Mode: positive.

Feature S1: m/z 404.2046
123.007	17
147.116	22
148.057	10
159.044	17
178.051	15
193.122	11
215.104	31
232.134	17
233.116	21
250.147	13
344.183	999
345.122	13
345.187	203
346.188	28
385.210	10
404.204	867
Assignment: Best ion formula, uncertain: C20H31NNaO6+. Elutes at 4.4 min.
Fragment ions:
404.204: C20H31NNaO6+ precursor
344.183: C18H27NNaO4+

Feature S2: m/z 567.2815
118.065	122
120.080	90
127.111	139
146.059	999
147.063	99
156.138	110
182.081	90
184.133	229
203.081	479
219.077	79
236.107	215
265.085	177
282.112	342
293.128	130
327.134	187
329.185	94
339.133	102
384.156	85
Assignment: Best ion formula, uncertain: C30H39N4O7+. Elutes at 5.7 min.
Fragment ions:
384.156: C20H22N3O5+
293.128: C18H17N2O2+
282.112: C17H16NO3+
265.085: C17H13O3+
236.107: C16H14NO+
219.077: C11H11N2O3+
203.081: C11H11N2O2+
184.133: C10H18NO2+
182.081: C9H12NO3+
156.138: C9H18NO+
146.059: C9H8NO+
127.111: C8H15O+
120.080: C8H10N+
118.065: C8H8N+

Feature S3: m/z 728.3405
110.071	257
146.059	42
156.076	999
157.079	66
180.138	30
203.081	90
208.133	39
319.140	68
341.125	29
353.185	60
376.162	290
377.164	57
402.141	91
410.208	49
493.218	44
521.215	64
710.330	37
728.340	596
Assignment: Best ion formula, uncertain: C38H46N7O8+. Elutes at 5.3 min.
Fragment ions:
728.340: C38H46N7O8+ precursor
203.081: C11H11N2O2+
156.076: C6H10N3O2+
146.059: C9H8NO+
110.071: C5H8N3+

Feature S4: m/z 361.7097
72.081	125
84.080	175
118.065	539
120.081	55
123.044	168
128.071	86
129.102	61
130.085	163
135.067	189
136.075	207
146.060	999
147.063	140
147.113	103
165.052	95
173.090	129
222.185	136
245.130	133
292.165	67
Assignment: By mass alone: 84.080 C5H10N+, 72.081 C4H10N+. No formula scored well. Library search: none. Elutes at 5.0 min.

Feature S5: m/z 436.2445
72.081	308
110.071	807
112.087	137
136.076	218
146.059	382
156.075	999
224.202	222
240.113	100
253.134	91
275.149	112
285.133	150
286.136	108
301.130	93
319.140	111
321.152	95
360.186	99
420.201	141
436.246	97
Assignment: By mass alone: 72.081 C4H10N+. Formula candidates: C22H34N3O6+, score 0.11. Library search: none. Elutes at 5.5 min.

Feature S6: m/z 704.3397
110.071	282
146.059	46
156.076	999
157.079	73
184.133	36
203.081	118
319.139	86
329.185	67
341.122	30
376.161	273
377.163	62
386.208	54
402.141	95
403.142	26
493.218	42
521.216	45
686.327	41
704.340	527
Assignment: Formula candidates: C33H55NO13P+, score 0.46. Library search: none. Elutes at 5.2 min.

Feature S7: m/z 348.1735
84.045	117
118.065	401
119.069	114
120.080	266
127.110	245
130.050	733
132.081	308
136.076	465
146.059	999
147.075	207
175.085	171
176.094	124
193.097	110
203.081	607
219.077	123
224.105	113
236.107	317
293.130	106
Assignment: Reads as calcium adduct ion (CaC16H33O3Cl+). Elutes at 5.5 min.

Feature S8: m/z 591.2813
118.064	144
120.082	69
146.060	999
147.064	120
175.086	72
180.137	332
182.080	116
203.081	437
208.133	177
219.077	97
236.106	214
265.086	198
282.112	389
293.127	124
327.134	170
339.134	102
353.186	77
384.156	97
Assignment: Best ion formula, uncertain: C32H39N4O7+. Elutes at 5.9 min.
Fragment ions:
282.112: C17H16NO3+
265.086: C17H13O3+
236.106: C16H14NO+
219.077: C11H11N2O3+
208.133: C12H18NO2+
203.081: C11H11N2O2+
182.080: C9H12NO3+
180.137: C11H18NO+
175.086: C10H11N2O+
146.060: C9H8NO+
120.082: C8H10N+
118.064: C8H8N+

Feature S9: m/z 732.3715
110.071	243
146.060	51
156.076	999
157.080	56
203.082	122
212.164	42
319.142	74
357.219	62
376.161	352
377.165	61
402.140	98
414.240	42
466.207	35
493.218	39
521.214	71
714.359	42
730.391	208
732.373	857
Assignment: Formula candidates: C37H54N3O12+, score 0.12. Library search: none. Elutes at 5.7 min.

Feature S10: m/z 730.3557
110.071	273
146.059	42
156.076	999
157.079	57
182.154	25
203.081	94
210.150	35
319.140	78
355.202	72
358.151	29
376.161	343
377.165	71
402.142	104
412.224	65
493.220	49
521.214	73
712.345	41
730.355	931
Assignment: Formula candidates: C35H57NO13P+, score 0.48; C37H52N3O12+, score 0.09. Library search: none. Elutes at 5.5 min.

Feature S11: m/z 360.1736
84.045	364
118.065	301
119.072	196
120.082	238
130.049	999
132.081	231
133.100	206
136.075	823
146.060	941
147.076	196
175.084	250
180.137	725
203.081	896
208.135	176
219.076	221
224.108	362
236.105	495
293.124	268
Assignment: Reads as metal adduct ion. Elutes at 5.6 min.

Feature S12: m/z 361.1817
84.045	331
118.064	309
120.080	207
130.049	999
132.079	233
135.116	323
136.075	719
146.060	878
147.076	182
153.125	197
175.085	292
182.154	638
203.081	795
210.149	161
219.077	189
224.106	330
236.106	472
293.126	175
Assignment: By mass alone: 84.045 C4H6NO+. No formula scored well. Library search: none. Elutes at 5.8 min.

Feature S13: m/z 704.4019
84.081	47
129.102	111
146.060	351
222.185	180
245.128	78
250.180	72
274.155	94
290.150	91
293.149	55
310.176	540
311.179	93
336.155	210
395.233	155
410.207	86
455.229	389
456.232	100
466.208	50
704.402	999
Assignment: By mass alone: 84.081 C5H10N+. No formula scored well. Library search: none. Elutes at 5.7 min.

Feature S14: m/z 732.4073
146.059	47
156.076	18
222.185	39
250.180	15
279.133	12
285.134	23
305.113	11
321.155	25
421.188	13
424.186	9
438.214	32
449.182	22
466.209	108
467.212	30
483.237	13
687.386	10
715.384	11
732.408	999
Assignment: Precursor loses NH3 to 715.384. Formula candidates: C38H58N3O11+, score 0.17; C36H63NO12P+, score 0.13. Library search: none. Elutes at 5.7 min.

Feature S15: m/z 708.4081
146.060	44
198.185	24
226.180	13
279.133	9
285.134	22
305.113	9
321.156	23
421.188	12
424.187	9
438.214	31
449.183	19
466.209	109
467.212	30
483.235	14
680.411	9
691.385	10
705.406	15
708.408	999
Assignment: Formula candidates: C36H58N3O11+, score 0.23; C34H63NO12P+, score 0.10. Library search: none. Elutes at 5.7 min.

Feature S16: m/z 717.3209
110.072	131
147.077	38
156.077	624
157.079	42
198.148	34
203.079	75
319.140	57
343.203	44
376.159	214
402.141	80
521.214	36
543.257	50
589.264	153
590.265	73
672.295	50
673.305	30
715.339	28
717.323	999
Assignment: No formula scored well. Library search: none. Elutes at 5.5 min.

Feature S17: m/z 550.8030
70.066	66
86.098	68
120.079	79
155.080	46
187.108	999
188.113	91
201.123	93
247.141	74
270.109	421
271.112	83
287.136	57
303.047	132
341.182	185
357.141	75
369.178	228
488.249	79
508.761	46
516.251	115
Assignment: By mass alone: 86.098 C5H12N+, 70.066 C4H8N+. No formula scored well. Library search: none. Elutes at 4.5 min.

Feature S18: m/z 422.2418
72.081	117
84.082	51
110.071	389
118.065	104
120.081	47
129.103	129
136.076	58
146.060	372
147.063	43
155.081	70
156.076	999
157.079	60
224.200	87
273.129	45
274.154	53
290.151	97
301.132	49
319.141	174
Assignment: By mass alone: 84.082 C5H10N+, 72.081 C4H10N+. No formula scored well. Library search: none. Elutes at 5.5 min.

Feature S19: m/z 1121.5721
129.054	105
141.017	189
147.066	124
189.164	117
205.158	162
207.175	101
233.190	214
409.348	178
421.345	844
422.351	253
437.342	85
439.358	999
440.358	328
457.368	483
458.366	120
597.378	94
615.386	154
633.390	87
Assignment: Tentatively CC1OC(OC2C(OC3C(OC4CCC5(C)C(CCC6(C)C5CC=C5C7CC(C)(C)C(O)C(OC8OC(CO)C(O)C(O)C8O)C7(C)CCC56C)C4(C)CO)OC(C(=O)O)C(O)C3O)OC(CO)C(O)C2O)C(O)C(O)C1O or a related isomer (C54H88O24, [M+H]+). Elutes at 4.5 min.
Fragment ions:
633.390: C32H57O12+
457.368: C30H49O3+
439.358: C30H47O2+
421.345: C30H45O+
409.348: C29H45O+
233.190: C16H25O+
207.175: C14H23O+
205.158: C14H21O+
189.164: C14H21+
147.066: C6H11O4+
141.017: C6H5O4+
129.054: C6H9O3+

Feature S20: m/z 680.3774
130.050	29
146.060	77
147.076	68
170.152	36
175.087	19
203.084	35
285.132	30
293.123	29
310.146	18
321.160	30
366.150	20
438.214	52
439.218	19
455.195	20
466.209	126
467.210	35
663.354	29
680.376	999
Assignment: Precursor loses NH3 to 663.354. Formula candidates: C34H54N3O11+, score 0.30; C37H55NNaO9+, score 0.10. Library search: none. Elutes at 5.1 min.

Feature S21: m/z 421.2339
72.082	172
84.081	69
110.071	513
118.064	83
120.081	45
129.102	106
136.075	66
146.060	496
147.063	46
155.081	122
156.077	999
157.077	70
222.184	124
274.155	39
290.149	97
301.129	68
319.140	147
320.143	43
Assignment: By mass alone: 84.081 C5H10N+, 72.082 C4H10N+. Formula candidates: C22H33N2O6+, score 0.11. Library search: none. Elutes at 5.3 min.

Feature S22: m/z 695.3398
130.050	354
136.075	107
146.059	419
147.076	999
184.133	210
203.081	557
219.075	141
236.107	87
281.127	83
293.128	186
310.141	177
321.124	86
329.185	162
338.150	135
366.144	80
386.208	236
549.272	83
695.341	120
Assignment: No formula scored well. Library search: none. Elutes at 5.4 min.

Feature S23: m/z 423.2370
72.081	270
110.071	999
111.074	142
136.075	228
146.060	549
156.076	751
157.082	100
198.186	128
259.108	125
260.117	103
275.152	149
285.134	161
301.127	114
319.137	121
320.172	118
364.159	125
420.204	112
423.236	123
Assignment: Precursor loses C3H9N to 364.159. By mass alone: 72.081 C4H10N+. No formula scored well. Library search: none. Elutes at 5.3 min.

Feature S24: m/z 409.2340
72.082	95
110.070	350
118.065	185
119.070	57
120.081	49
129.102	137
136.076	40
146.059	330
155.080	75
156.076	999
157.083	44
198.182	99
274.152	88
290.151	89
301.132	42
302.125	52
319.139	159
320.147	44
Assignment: By mass alone: 72.082 C4H10N+. No formula scored well. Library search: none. Elutes at 5.2 min.

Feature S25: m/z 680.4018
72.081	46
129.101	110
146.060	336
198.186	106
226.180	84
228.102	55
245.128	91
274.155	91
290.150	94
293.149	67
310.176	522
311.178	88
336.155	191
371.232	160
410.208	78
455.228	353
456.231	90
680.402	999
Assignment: By mass alone: 72.081 C4H10N+. No formula scored well. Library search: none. Elutes at 5.6 min.

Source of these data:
Source given for the study: food fermentation metagenome
Instrument: maXis
Preparation in this study: Standard ethanol extraction; C18 reversed-phase UHPLC, Bruker maXis Impact, positive polarity data-dependent LC-MS/MS.
This injection: food description: raw lentil tempeh; extract: ethanol; material: Tempeh_fermented_soybean_product; method: maXis Impact, C18 RP-UHPLC, positive mode LC-MS/MS
Dataset: GFOP - Food - Plate4 fermented
